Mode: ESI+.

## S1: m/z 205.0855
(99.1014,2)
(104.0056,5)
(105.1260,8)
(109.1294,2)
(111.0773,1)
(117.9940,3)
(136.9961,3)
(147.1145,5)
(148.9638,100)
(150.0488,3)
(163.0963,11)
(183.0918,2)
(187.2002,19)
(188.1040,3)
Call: Ion formula C12H13O3+; adduct and structure open. This scan alone may not settle the call. Some main peaks are unassigned, so the spectrum may be mixed. Eluted at 13.5 min.

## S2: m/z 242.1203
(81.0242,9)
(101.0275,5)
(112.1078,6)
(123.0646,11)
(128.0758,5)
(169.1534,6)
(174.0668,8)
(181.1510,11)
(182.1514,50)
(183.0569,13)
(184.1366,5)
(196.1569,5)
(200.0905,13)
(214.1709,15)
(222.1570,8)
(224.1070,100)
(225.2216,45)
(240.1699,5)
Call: Best ion formula, uncertain: C12H20NO2S+. This scan alone may not settle the call. Some main peaks are unassigned, so the spectrum may be mixed. Eluted at 13.6 min.

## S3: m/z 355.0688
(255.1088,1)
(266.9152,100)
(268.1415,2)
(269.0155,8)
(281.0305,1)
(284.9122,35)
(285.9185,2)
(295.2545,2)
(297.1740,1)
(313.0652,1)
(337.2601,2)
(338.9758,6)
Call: Reads as inorganic or metal-containing ion. This scan alone may not settle the call. Eluted at 13.8 min.

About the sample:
Acquired on: LTQ Velos ETD
Method: LC-MS/MS lipidomics positive mode
Run type: blank
Project: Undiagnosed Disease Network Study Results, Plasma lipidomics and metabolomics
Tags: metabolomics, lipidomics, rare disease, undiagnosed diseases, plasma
